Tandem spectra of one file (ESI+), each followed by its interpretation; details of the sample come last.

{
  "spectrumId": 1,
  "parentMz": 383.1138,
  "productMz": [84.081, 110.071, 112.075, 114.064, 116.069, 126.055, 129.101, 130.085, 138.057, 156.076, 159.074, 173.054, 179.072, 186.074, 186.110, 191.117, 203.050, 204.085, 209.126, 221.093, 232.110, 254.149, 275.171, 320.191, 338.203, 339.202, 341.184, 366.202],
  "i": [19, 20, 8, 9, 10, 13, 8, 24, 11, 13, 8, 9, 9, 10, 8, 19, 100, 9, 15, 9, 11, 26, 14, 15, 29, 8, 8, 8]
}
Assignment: Mass differences fit C6H12O6 to 203.050. Small ions: 173.054 C6H9N2O4+, 126.055 C6H8NO2+, 116.069 C5H10NO2+, 84.081 C5H10N+. Commonly read as 84.081 (lysine or pipecolate immonium), though other structures fit. Eluted at 0.2 min.

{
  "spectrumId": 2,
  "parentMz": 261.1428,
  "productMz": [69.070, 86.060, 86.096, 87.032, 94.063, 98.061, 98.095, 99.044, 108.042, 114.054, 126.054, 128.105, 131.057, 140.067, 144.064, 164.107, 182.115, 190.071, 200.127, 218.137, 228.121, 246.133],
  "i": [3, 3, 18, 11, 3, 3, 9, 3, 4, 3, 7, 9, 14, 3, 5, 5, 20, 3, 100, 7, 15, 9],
  "label": ["", "", "C5H12N+ (C6H9NO5 lost)", "", "", "", "C6H12N+ (C5H9NO5 lost)", "", "", "", "C6H8NO2+ (C5H13NO3 lost)", "", "", "", "C6H10NO3+ (C5H11NO2 lost)", "", "C10H16NO2+ (CH5NO3 lost)", "", "C10H18NO3+ (CH3NO2 lost)", "C10H20NO4+ (HNCO lost)", "", ""]
}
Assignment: Tentative composition C11H21N2O5+. (p = 0.86). Eluted at 0.4 min.

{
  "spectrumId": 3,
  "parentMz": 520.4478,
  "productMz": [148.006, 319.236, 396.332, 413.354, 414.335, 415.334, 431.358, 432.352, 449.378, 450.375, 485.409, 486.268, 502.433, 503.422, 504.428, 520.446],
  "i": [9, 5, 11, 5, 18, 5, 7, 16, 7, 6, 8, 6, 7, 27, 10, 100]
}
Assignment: Mass differences fit H2O to 502.433, H2O + NH3 to 485.409. Eluted at 4.4 min.

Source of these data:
Species: Mus musculus
Mass spectrometer: maXis
Sample: material: fecal pellet; method: C18 UHPLC maXis positive; extract: 50% methanol; treatment: control (no stimulation); latitude and longitude as deposited: 34.15 N, 118.14 W; genotype: ChAT-Cre; time: post-injection day 1
Study: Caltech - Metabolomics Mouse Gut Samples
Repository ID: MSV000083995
